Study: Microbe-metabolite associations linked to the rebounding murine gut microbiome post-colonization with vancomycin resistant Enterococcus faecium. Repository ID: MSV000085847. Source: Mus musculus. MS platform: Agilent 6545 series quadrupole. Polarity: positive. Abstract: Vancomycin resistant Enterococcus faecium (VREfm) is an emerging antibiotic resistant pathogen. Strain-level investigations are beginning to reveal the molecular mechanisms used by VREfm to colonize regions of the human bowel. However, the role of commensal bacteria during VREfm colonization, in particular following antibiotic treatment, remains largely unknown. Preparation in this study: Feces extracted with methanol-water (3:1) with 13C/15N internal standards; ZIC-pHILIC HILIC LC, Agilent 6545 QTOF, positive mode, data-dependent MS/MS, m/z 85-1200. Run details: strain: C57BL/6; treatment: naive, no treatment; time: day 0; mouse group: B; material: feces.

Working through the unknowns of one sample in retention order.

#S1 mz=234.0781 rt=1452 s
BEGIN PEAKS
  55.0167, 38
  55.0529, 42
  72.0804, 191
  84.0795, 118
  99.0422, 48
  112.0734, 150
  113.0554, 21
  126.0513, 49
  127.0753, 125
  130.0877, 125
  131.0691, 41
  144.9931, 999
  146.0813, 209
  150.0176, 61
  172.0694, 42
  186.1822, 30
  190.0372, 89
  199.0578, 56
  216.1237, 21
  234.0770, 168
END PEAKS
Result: C7H17NNaO4S+; most likely C7H17NO4S as [M+Na]+. No structure assigned. Class: Organic sulfonic acids and derivatives. This scan alone may not settle the call. Estimated probability 0.90.
Possible structures for C7H17NO4S [M+Na]+ (probability): C[N+](C)(CCO)CCCS(=O)(=O)[O-] 0.43 | not listed 0.57
Annotated peaks: m/z 72.0804 C4H10N+ | m/z 99.0422 C3H8NaO2+ | m/z 112.0734 C4H11NNaO+ | m/z 127.0753 C7H11O2+ | m/z 131.0691 C6H11O3+ | m/z 144.9931 C3H6NaO3S+ (loss of C4H11NO) | m/z 146.0813 C6H12NO3+ (loss of CH5NaOS) | m/z 234.0770 C7H17NNaO4S+ (precursor)

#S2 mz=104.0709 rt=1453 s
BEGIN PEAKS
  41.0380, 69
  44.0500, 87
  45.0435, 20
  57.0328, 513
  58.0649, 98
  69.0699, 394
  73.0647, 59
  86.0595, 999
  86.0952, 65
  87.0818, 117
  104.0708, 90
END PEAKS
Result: Likely 3-aminoisobutanoic acid, CC(CN)C(=O)O (C4H9NO2, [M+H]+). Class: Carboxylic acids and derivatives. Estimated probability 0.85.
Possible structures for C4H9NO2 [M+H]+ (probability): 3-aminoisobutanoic acid, CC(CN)C(=O)O 0.85 | not listed 0.15
Annotated peaks: m/z 41.0380 C3H5+ (loss of CH5NO2) | m/z 44.0500 C2H6N+ (loss of C2H4O2) | m/z 57.0328 C3H5O+ (loss of CH5NO) | m/z 58.0649 C3H8N+ (loss of CH2O2) | m/z 86.0595 C4H8NO+ (loss of H2O) | m/z 104.0708 C4H10NO2+ (precursor)

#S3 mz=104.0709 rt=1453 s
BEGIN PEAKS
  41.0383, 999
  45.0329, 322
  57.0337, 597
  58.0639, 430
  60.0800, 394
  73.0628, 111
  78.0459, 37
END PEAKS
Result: Likely 3-aminoisobutanoic acid, CC(CN)C(=O)O (C4H9NO2, [M+H]+). Class: Carboxylic acids and derivatives. Estimated probability 0.87.
Possible structures for C4H9NO2 [M+H]+ (probability): 3-aminoisobutanoic acid, CC(CN)C(=O)O 0.87 | not listed 0.13
Annotated peaks: m/z 41.0383 C3H5+ (loss of CH5NO2) | m/z 45.0329 C2H5O+ (loss of C2H5NO) | m/z 57.0337 C3H5O+ (loss of CH5NO) | m/z 60.0800 C3H10N+ (loss of CO2)
